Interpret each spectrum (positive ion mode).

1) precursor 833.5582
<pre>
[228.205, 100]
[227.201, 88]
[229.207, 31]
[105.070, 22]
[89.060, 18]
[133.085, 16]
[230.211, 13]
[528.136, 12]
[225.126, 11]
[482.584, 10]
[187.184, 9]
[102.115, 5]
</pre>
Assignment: By mass alone: 105.070 C8H9+, 89.060 C4H9O2+. Often a marker: 89.060 (polyethylene glycol unit); isomers are possible. Formula: undetermined. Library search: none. Retention time: 10.4 min.

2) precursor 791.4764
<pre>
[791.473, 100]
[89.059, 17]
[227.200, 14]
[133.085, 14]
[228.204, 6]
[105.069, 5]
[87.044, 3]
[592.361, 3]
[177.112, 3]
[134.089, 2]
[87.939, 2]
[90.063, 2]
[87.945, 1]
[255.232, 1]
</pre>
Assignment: By mass alone: 133.085 C6H13O3+, 105.069 C8H9+, 89.059 C4H9O2+, 87.044 C4H7O2+. Often a marker: 133.085 (polyethylene glycol unit), 89.059 (polyethylene glycol unit); isomers are possible. Formula: undetermined. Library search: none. Retention time: 10.4 min.

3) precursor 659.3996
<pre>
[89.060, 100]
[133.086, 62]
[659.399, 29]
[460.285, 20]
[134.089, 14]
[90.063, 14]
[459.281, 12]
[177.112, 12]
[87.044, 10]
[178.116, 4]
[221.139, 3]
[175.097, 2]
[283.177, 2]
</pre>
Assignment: By mass alone: 133.086 C6H13O3+, 89.060 C4H9O2+, 87.044 C4H7O2+. Often a marker: 133.086 (polyethylene glycol unit), 89.060 (polyethylene glycol unit); isomers are possible. Formula: undetermined. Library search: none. Retention time: 10.5 min.

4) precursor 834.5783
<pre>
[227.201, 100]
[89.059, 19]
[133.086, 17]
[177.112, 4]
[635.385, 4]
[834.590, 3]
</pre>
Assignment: [M+NH4]+ of C40H80O16; probably CCCCCCCCCCCC(=O)OCCOCCOCCOCCOCCOCCOCCOCCOCCOCCOCCOCCOCCOCCO or a near isomer. Class: Fatty Acyls. Retention time: 10.5 min.
Ranked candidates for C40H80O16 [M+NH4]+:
  CCCCCCCCCCCC(=O)OCCOCCOCCOCCOCCOCCOCCOCCOCCOCCOCCOCCOCCOCCO (74%)
  something else (26%)
Peaks:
  89.059 = C4H9O2+
  133.086 = C6H13O3+
  227.201 = C14H27O2+

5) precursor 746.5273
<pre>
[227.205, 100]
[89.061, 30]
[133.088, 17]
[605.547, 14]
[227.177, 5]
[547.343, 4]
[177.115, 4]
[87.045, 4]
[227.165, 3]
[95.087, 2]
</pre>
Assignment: Tentative composition C36H76NO14+. The call may need more than this one scan. Much of the strong signal is not assigned to this ion. Retention time: 10.5 min.

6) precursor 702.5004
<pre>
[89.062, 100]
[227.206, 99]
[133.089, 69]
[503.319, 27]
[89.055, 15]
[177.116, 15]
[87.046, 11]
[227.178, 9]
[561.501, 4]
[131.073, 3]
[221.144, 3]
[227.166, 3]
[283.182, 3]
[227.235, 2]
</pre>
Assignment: Tentative composition C34H72NO13+. The call may need more than this one scan. Much of the strong signal is not assigned to this ion. Retention time: 10.5 min.

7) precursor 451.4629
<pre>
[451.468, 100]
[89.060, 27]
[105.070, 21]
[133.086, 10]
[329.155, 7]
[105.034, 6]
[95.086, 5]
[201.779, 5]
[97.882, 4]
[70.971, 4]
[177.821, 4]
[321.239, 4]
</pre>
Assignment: By mass alone: 133.086 C6H13O3+, 105.070 C8H9+, 95.086 C7H11+, 89.060 C4H9O2+. Often a marker: 133.086 (polyethylene glycol unit), 89.060 (polyethylene glycol unit); isomers are possible. Formula: undetermined. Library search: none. Retention time: 10.5 min.

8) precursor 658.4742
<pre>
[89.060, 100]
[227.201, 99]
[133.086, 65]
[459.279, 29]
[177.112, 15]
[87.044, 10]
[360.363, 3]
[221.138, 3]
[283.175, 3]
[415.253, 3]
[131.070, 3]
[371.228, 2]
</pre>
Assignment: [M+NH4]+ of C32H64O12; a weak lead is CCCCCCCCCCCC(=O)OCCOCCOCCOCCOCCOCCOCCOCCOCCOCCO or something close to it. Retention time: 10.5 min.
Ranked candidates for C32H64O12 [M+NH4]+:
  CCCCCCCCCCCC(=O)OCCOCCOCCOCCOCCOCCOCCOCCOCCOCCO (33%)
  something else (67%)
Peaks:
  87.044 = C4H7O2+
  89.060 = C4H9O2+
  133.086 = C6H13O3+
  177.112 = C8H17O4+
  227.201 = C14H27O2+
  459.279 = C20H43O11+

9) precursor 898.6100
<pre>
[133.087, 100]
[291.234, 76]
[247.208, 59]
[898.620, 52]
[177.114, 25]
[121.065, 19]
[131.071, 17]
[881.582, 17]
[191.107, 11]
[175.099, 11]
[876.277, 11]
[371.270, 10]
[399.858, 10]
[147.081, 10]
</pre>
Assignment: Precursor loses NH3 to 881.582. By mass alone: 131.071 C6H11O3+, 121.065 C8H9O+. Formula: undetermined. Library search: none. Retention time: 10.5 min.

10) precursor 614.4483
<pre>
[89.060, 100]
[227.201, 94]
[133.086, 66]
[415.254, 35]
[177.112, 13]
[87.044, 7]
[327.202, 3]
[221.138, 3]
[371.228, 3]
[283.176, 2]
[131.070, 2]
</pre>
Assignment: C30H64NO11+; most likely C30H60O11 as [M+NH4]+. No structure assigned. Class: Carboxylic acids and derivatives. Retention time: 10.5 min.
Ranked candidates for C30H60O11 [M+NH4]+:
  CCCCCCCCCCCOCCOCCOCCOCCOCCOCCOCCOCCOCCC(=O)O (in silico) (11%)
  CCCCCCCCCCCC(=O)OCCOCCOCCOCCOCCOCCOCCOCCOCCO (6%)
  CCCCCCCCCCCOCCOCCOCCOCCOCCOCCOCCOCCOCC(=O)OC (in silico) (6%)
  something else (77%)
Peaks:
  87.044 = C4H7O2+
  89.060 = C4H9O2+
  133.086 = C6H13O3+
  177.112 = C8H17O4+
  227.201 = C14H27O2+
  415.254 = C18H39O10+

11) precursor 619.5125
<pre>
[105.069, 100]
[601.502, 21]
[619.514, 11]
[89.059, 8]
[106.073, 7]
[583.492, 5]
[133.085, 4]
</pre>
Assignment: Ranked ion formulas (unconfirmed): C39H71O3S+ (77% of fragment height). Top candidate: [M+H]+ of C39H70O3S. If C39H71O3S+: fragment formulas: 601.502 C39H69O2S+, 583.492 C39H67OS+, 105.069 C8H9+. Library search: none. Retention time: 10.6 min.

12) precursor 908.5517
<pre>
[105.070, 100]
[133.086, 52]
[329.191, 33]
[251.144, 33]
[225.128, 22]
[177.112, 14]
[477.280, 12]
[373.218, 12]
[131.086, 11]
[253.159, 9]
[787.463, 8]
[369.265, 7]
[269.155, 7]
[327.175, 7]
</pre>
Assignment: By mass alone: 133.086 C6H13O3+, 131.086 C10H11+, 105.070 C8H9+. Often a marker: 133.086 (polyethylene glycol unit); isomers are possible. Formula: undetermined. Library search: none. Retention time: 10.7 min.

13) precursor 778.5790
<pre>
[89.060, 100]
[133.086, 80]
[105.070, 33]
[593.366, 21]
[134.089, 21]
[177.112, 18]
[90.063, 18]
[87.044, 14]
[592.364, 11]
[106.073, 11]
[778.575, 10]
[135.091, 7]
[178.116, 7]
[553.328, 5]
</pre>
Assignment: By mass alone: 133.086 C6H13O3+, 105.070 C8H9+, 89.060 C4H9O2+, 87.044 C4H7O2+. Often a marker: 133.086 (polyethylene glycol unit), 89.060 (polyethylene glycol unit); isomers are possible. Formula: undetermined. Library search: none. Retention time: 10.7 min.

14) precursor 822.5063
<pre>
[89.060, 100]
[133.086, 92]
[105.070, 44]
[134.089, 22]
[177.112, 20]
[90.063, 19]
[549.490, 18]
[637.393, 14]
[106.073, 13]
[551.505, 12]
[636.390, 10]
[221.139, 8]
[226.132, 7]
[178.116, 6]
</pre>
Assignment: By mass alone: 133.086 C6H13O3+, 105.070 C8H9+, 89.060 C4H9O2+. Often a marker: 133.086 (polyethylene glycol unit), 89.060 (polyethylene glycol unit); isomers are possible. Formula: undetermined. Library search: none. Retention time: 10.7 min.

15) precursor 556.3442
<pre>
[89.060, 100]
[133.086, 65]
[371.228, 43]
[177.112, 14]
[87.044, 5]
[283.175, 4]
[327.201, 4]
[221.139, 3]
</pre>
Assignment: By mass alone: 133.086 C6H13O3+, 89.060 C4H9O2+. Often a marker: 133.086 (polyethylene glycol unit), 89.060 (polyethylene glycol unit); isomers are possible. Formula: undetermined. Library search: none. Retention time: 10.8 min.

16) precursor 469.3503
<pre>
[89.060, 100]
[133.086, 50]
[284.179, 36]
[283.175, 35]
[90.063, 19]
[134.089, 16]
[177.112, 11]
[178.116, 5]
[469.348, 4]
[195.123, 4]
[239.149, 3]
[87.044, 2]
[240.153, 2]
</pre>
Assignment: Tentative composition C25H50NaO6+. Retention time: 10.8 min.
Peaks:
  195.123 = C8H19O5+
  469.348 = C25H50NaO6+ precursor

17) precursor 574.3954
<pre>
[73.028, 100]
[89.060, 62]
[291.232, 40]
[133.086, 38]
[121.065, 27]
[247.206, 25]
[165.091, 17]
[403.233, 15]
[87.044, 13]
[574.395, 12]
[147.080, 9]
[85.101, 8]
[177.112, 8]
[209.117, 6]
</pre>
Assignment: [M+NH4]+ of C30H52O9; a weak lead is CCCCCCCCCc1ccc(OCCOCCOCCOCCOCCOCCOCCC(=O)O)cc1 or something close to it. Retention time: 10.9 min.
Ranked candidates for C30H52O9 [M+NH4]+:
  CCCCCCCCCc1ccc(OCCOCCOCCOCCOCCOCCOCCC(=O)O)cc1 (21%)
  CCCCCCCCCc1ccc(OCCOCCOCCOCCOCCOCCOCCOC=O)cc1 (in silico) (5%)
  something else (74%)
Peaks:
  73.028 = C3H5O2+
  85.101 = C6H13+
  87.044 = C4H7O2+
  89.060 = C4H9O2+
  121.065 = C8H9O+
  133.086 = C6H13O3+
  147.080 = C10H11O+
  165.091 = C10H13O2+
  177.112 = C8H17O4+
  209.117 = C12H17O3+
  247.206 = C17H27O+
  291.232 = C19H31O2+
  403.233 = C20H35O8+
  574.395 = C30H56NO9+ precursor

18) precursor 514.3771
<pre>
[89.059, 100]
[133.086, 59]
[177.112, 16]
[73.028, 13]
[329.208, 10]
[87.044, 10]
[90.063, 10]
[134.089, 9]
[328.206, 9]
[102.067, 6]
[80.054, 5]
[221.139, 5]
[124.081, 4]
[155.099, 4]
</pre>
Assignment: By mass alone: 133.086 C6H13O3+, 89.059 C4H9O2+, 87.044 C4H7O2+, 73.028 C3H5O2+. Often a marker: 133.086 (polyethylene glycol unit), 89.059 (polyethylene glycol unit); isomers are possible. Formula: undetermined. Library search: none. Retention time: 11.0 min.

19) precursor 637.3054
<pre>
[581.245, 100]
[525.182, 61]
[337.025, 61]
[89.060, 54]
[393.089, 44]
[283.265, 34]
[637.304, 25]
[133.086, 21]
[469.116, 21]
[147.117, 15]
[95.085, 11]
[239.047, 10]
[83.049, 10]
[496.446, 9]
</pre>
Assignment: Tentative composition C33H51O8P2+. Retention time: 11.0 min.

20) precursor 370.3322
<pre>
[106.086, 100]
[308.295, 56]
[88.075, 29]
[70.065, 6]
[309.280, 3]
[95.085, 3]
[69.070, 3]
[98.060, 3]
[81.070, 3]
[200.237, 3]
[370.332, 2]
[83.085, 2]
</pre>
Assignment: Tentatively the lipid FA 18:1 amide of 2-(2-aminoethoxy)ethanol (C22H43NO3, [M+H]+). Retention time: 11.1 min.
Peaks:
  70.065 = C4H8N+
  88.075 = C4H10NO+
  106.086 = C4H12NO2+
  308.295 = C20H38NO+ (loss of C2H6O2)
  370.332 = C22H44NO3+ precursor

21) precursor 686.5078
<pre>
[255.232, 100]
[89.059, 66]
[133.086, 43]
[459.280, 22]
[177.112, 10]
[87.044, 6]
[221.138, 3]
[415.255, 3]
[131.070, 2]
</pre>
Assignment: [M+NH4]+ of C34H68O12; a weak lead is CCCCCCCCCCCCCC(=O)OCCOCCOCCOCCOCCOCCOCCOCCOCCOCCO or something close to it. Class: Fatty Acyls. Retention time: 11.1 min.
Ranked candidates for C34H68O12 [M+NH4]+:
  CCCCCCCCCCCCCC(=O)OCCOCCOCCOCCOCCOCCOCCOCCOCCOCCO (60%)
  something else (40%)
Peaks:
  87.044 = C4H7O2+
  89.059 = C4H9O2+
  133.086 = C6H13O3+
  177.112 = C8H17O4+
  255.232 = C16H31O2+
  459.280 = C20H43O11+

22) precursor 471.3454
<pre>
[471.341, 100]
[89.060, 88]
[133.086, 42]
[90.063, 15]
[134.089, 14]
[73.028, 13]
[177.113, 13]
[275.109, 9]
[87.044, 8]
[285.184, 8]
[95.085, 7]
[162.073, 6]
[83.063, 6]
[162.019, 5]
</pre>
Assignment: By mass alone: 133.086 C6H13O3+, 95.085 C7H11+, 89.060 C4H9O2+, 87.044 C4H7O2+, 73.028 C3H5O2+. Often a marker: 133.086 (polyethylene glycol unit), 89.060 (polyethylene glycol unit); isomers are possible. Formula: undetermined. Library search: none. Retention time: 11.2 min.

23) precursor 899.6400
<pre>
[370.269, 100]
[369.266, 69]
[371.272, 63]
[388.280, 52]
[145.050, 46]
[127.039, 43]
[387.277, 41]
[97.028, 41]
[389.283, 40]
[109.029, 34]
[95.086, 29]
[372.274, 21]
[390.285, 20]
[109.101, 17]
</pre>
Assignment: By mass alone: 145.050 C6H9O4+, 127.039 C6H7O3+, 109.101 C8H13+, 109.029 C6H5O2+, 97.028 C5H5O2+, 95.086 C7H11+. Formula: undetermined. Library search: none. Retention time: 11.2 min.

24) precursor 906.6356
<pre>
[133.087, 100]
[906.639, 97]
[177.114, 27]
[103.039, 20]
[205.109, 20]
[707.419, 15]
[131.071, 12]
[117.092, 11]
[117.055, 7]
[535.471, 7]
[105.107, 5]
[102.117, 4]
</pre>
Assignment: By mass alone: 131.071 C6H11O3+, 103.039 C4H7O3+. Formula: undetermined. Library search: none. Retention time: 11.2 min.

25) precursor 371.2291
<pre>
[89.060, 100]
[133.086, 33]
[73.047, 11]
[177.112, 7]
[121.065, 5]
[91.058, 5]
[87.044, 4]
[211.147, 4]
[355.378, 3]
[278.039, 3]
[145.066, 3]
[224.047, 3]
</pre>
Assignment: [M+H]+ of C16H34O9; best candidate, uncertain: Octaethylene glycol, OCCOCCOCCOCCOCCOCCOCCOCCO. Class: Organooxygen compounds. Retention time: 11.4 min.
Ranked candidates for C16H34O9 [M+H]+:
  Octaethylene glycol, OCCOCCOCCOCCOCCOCCOCCOCCO (59%)
  something else (41%)
Peaks:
  87.044 = C4H7O2+
  89.060 = C4H9O2+
  121.065 = C8H9O+
  133.086 = C6H13O3+
  177.112 = C8H17O4+

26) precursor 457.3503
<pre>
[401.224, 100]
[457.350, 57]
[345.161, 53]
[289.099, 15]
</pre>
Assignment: Composition C24H50NaO6+; not identified further. Another ion of the same compound would help confirm this. Much of the strong signal is not assigned to this ion. Retention time: 11.5 min.

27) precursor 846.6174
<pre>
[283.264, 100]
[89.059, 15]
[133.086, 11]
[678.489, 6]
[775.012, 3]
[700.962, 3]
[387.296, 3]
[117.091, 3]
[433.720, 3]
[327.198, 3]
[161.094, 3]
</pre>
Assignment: [M+NH4]+ of C42H84O15; probably CCCCCCCCCCCCCCCC(=O)OCCOCCOCCOCCOCCOCCOCCOCCOCCOCCOCCOCCOCCO or a near isomer. Retention time: 11.6 min.
Ranked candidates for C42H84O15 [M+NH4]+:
  CCCCCCCCCCCCCCCC(=O)OCCOCCOCCOCCOCCOCCOCCOCCOCCOCCOCCOCCOCCO (72%)
  something else (28%)
Peaks:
  89.059 = C4H9O2+
  133.086 = C6H13O3+
  283.264 = C18H35O2+

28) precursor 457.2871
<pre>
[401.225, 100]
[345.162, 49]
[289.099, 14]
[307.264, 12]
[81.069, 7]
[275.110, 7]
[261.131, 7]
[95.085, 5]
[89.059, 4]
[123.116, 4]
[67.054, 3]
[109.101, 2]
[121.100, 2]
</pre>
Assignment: Tentative composition C28H42O3P+. Retention time: 11.6 min.
Ranked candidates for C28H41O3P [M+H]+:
  CC(C)(C)c1cc(C(C)(C)C)c2op(O)oc3c(C(C)(C)C)cc(C(C)(C)C)cc3c2c1 (27%)
  something else (73%)
Peaks:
  81.069 = C6H9+
  95.085 = C7H11+
  289.099 = C16H18O3P+
  345.162 = C20H26O3P+
  401.225 = C24H34O3P+ (loss of C4H8)

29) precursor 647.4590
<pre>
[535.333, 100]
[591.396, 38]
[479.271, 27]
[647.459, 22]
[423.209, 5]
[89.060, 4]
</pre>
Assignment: [M+H]+ of C42H63O3P; probably Irgafos 168, CC(C)(C)c1ccc(OP(Oc2ccc(C(C)(C)C)cc2C(C)(C)C)Oc2ccc(C(C)(C)C)cc2C(C)(C)C)c(C(C)(C)C)c1 or a near isomer. Class: Benzene and substituted derivatives. Retention time: 11.6 min.
Ranked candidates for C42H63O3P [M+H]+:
  Irgafos 168, CC(C)(C)c1ccc(OP(Oc2ccc(C(C)(C)C)cc2C(C)(C)C)Oc2ccc(C(C)(C)C)cc2C(C)(C)C)c(C(C)(C)C)c1 (41%)
  something else (59%)
Peaks:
  423.209 = C26H32O3P+
  479.271 = C30H40O3P+
  535.333 = C34H48O3P+
  591.396 = C38H56O3P+ (loss of C4H8)
  647.459 = C42H64O3P+ precursor

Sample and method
Organism: Streptomyces coelicolor
MS platform: Orbitrap ID-X
Study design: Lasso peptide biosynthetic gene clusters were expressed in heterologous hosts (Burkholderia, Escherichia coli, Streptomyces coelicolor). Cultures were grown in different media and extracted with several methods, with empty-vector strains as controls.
Sample metadata: extract: ethyl acetate; method: Orbitrap ID-X LC-MS/MS
Data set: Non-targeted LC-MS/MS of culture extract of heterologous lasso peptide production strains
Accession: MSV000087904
